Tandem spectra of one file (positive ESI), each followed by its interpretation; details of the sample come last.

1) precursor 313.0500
66.0584: 3.1
72.0809: 3.6
84.9600: 9.0
124.0870: 51.3 (C6H10N3+)
142.0055: 17.1 (C6H5ClNO+)
174.9003: 8.9
189.9731: 23.3 (C6H5ClNO2S+)
192.9108: 17.2
204.0441: 100.0 (C11H9ClN2+•)
210.9218: 8.3
219.1789: 3.7
248.9004: 30.5
266.9105: 14.6
271.9193: 3.8
313.0517: 61.7 (C12H14ClN4O2S+ (precursor))
ID: Best ion formula, uncertain: C12H14ClN4O2S+. Confidence 0.61. Eluted at 4.7 min.
Ranked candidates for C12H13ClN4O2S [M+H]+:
  Cc1cc(C)nc(NS(=O)(=O)c2ccc(N)c(Cl)c2)n1 (0.30)
  Cc1cc(C)nc(NS(=O)(=O)c2ccc(N)cc2Cl)n1 (0.12)
  Cc1cc(C)nc(NS(=O)(=O)c2ccc(NCl)cc2)n1 (0.04)
  none of these (0.54)

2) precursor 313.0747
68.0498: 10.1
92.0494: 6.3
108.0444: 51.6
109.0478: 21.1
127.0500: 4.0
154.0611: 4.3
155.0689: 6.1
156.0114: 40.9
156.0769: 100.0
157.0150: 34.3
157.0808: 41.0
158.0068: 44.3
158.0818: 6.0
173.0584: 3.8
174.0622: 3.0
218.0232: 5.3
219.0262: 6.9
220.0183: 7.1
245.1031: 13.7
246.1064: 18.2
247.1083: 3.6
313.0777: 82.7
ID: Low-mass fragments fit 92.0494 C6H6N+, 68.0498 C4H6N+. Formula: undetermined. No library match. Eluted at 4.9 min.

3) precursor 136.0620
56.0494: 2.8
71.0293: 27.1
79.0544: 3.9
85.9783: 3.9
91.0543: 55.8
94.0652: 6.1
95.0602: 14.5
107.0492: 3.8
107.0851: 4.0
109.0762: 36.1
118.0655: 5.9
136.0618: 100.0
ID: Best ion formula, uncertain: C5H6N5+. Eluted at 5.1 min.

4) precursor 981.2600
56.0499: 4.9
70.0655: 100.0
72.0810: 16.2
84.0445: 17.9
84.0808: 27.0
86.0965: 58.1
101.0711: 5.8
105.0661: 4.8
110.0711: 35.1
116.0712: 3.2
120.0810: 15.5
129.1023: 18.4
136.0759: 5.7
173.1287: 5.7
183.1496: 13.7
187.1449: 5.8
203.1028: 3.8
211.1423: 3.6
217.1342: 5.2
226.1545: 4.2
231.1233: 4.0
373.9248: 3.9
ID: Low-mass fragments fit 136.0759 C8H10NO+, 120.0810 C8H10N+, 110.0711 C5H8N3+, 101.0711 C4H9N2O+, 86.0965 C5H12N+, 84.0808 C5H10N+, 84.0445 C4H6NO+, 72.0810 C4H10N+, 70.0655 C4H8N+. Commonly read as 120.0810 (phenylalanine immonium), 110.0711 (histidine immonium), 86.0965 (leucine or isoleucine immonium), though other structures fit. Formula: undetermined. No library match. Eluted at 5.2 min.

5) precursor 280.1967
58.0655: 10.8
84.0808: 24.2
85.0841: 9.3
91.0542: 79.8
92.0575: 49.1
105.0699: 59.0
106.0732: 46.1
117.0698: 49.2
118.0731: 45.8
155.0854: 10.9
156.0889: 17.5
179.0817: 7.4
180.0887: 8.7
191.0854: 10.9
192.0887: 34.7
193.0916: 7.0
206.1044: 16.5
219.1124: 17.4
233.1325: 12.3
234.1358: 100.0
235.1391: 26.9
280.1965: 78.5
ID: Best ion formula, uncertain: C20H24N+. What was isolated is the M+2 isotope of that ion. Eluted at 5.4 min.

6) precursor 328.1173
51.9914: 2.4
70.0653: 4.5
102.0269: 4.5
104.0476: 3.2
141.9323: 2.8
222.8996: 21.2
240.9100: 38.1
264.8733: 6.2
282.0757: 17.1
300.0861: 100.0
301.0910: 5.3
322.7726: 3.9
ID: Mass differences fit C2H4 to 300.0861, C2H6O to 282.0757. Formula: undetermined. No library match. Eluted at 5.6 min.

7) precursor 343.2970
70.0657: 2.7
84.9600: 9.2
95.0856: 2.7
100.1100: 2.8
159.0654: 11.5
187.9937: 2.4
238.8716: 5.2
240.2323: 100.0 (C15H30NO+)
241.2366: 5.9
256.8823: 19.3
ID: Best ion formula, uncertain: C19H39N2O3+. A better scan would help confirm this. Confidence 0.79. Eluted at 5.9 min.

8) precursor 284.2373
58.0655: 5.3 (C3H8N+)
67.0546: 4.0 (C5H7+)
69.0701: 1.6 (C5H9+)
70.0654: 5.4 (C4H8N+)
81.0700: 2.0 (C6H9+)
95.0854: 6.2 (C7H11+)
109.1010: 8.0 (C8H13+)
117.0699: 29.7 (C9H9+)
123.1168: 2.2 (C9H15+)
129.0703: 7.1 (C10H9+)
131.0855: 3.7 (C10H11+)
141.0698: 2.0 (C11H9+)
143.0856: 30.7 (C11H11+)
156.0113: 3.6
157.1009: 11.8 (C12H13+)
171.1168: 9.2 (C13H15+)
183.1167: 1.4 (C14H15+)
183.1493: 4.4
185.1322: 1.8 (C14H17+)
197.1325: 7.9 (C15H17+)
211.1449: 1.3
284.2371: 100.0 (C20H30N+ (precursor))
ID: Likely formula C20H29N ([M+H]+, ion C20H30N+). Confidence 0.89. Eluted at 5.9 min.
Ranked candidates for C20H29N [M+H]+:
  CN(C)CCC=C1c2ccccc2CCC2CCCCC12 (0.28)
  none of these (0.72)

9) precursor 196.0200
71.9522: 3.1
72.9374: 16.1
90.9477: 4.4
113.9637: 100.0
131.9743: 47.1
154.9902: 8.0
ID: Likely inorganic or metal-containing ion. Confidence 0.80. Eluted at 6.1 min.

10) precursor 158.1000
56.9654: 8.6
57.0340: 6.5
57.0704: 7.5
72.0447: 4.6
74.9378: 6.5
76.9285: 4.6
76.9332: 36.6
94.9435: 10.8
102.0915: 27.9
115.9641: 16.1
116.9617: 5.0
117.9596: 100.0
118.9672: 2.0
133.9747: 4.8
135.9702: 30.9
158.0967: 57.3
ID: Low-mass fragments fit 57.0704 C4H9+. Formula: undetermined. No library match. Eluted at 6.8 min.

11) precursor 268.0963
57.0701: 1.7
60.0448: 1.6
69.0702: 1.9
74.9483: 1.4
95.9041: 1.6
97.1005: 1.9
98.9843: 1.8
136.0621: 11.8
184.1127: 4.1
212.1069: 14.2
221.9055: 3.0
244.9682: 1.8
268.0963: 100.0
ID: Best ion formula, uncertain: C16H14NO3+. Eluted at 7.9 min.

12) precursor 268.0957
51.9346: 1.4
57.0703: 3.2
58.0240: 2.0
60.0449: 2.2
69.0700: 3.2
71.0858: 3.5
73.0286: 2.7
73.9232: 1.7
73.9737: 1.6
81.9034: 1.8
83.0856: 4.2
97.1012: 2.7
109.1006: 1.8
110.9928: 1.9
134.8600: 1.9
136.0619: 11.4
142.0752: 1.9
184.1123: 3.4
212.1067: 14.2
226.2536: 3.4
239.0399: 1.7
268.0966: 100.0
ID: Low-mass fragments fit 109.1006 C8H13+, 97.1012 C7H13+, 83.0856 C6H11+, 73.0286 C3H5O2+, 71.0858 C5H11+, 69.0700 C5H9+, 60.0449 C2H6NO+, 57.0703 C4H9+. Formula: undetermined. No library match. Eluted at 8.4 min.

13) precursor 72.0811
54.0343: 4.2
55.0183: 5.8
55.0547: 18.2 (C4H7+)
56.0499: 8.6 (C3H6N+)
57.0578: 5.1
66.7849: 1.2
72.0811: 100.0 (C4H10N+ (precursor))
ID: Likely formula C4H9N ([M+H]+, ion C4H10N+). Confidence 0.91. Eluted at 8.6 min.
Ranked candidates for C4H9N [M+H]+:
  Pyrrolidine, C1CCNC1 (0.26)
  3-Buten-1-amine, C=CCCN (0.08)
  cyclopropyl(methanidyl)azanium, [CH2-][NH2+]C1CC1 (0.03)
  none of these (0.63)

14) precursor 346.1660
57.0703: 6.5 (C4H9+)
67.0546: 4.9 (C5H7+)
69.0701: 5.3 (C5H9+)
81.0701: 16.0 (C6H9+)
83.0858: 12.8 (C6H11+)
95.0855: 15.1 (C7H11+)
109.1012: 25.4 (C8H13+)
123.1168: 30.2 (C9H15+)
137.1324: 7.1 (C10H17+)
167.9937: 100.0
208.0253: 15.2 (C9H6NO5+)
234.0401: 4.5 (C11H8NO5+)
346.1662: 72.7 (C19H24NO5+ (precursor))
ID: Best ion formula, uncertain: C19H24NO5+. This spectrum alone may not be enough to confirm it. Confidence 0.59. Eluted at 9.4 min.

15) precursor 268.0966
57.0703: 1.7
64.0375: 1.2
69.0702: 2.7
73.0287: 10.2 (C3H5O2+)
83.0857: 3.4
89.0592: 1.3
90.9768: 5.5
97.1012: 2.2
152.9890: 1.6
158.9642: 1.5
181.8809: 1.5
184.1117: 3.4 (C13H14N+)
195.1215: 2.0
212.1072: 15.5 (C14H14NO+)
226.2529: 5.8
268.0965: 100.0 (C16H14NO3+ (precursor))
ID: Best ion formula, uncertain: C16H14NO3+. Confidence 0.52. Eluted at 9.5 min.
Ranked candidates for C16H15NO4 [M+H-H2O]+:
  Coumarin 343, O=C(O)c1cc2cc3c4c(c2oc1=O)CCCN4CCC3 (0.30)
  none of these (0.70)

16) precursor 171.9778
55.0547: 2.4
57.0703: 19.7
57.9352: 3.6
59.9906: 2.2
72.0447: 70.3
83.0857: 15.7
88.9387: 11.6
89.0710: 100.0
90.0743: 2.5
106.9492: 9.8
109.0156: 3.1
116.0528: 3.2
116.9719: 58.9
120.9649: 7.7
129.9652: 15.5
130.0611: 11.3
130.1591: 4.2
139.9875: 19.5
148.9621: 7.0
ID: Formula: undetermined. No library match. Eluted at 9.8 min.

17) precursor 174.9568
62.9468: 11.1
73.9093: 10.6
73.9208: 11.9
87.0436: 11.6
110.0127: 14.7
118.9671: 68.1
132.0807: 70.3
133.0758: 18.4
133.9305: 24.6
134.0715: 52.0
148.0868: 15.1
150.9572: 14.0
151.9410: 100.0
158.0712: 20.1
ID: Formula: undetermined. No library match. Eluted at 9.9 min.

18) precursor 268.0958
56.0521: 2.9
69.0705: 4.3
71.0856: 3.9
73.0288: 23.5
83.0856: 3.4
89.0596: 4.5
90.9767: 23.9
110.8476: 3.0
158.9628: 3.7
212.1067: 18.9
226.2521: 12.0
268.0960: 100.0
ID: Best ion formula, uncertain: C16H14NO3+. Eluted at 10.0 min.

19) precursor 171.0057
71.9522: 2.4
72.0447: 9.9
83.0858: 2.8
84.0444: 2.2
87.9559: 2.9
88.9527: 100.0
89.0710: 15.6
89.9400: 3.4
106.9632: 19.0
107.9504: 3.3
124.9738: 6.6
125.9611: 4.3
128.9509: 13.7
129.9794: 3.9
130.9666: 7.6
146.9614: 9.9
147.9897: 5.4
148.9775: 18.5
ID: Likely inorganic or metal-containing ion. Confidence 0.80. Eluted at 12.0 min.

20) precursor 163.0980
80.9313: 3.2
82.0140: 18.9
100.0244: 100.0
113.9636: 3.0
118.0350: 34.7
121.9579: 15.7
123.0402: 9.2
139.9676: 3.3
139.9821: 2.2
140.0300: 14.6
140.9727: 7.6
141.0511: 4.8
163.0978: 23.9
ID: Best ion formula, uncertain: C8H11N4+. This spectrum alone may not be enough to confirm it. Much of the strong signal is not assigned to this ion. Eluted at 12.1 min.

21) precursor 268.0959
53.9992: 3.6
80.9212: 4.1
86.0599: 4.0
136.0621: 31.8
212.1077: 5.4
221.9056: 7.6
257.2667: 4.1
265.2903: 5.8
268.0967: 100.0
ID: Best ion formula, uncertain: C16H14NO3+. A better scan would help confirm this. Eluted at 12.3 min.

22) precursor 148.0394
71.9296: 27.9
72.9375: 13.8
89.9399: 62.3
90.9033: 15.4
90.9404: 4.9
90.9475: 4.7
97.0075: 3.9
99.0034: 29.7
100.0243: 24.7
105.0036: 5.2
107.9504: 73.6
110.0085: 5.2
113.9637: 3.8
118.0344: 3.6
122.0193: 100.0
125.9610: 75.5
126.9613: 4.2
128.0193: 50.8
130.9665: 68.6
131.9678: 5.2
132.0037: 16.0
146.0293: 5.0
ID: Best ion formula, uncertain: C8H6NO2+. Much of the strong signal is not assigned to this ion. Eluted at 12.4 min.

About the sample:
Acquired on: Q Exactive
Preparation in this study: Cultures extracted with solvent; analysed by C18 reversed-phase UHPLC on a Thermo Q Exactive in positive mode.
Sample: run type: standard; method: C18 RP-UHPLC positive, Q Exactive
Data set: cheese cultures - Jan 2018
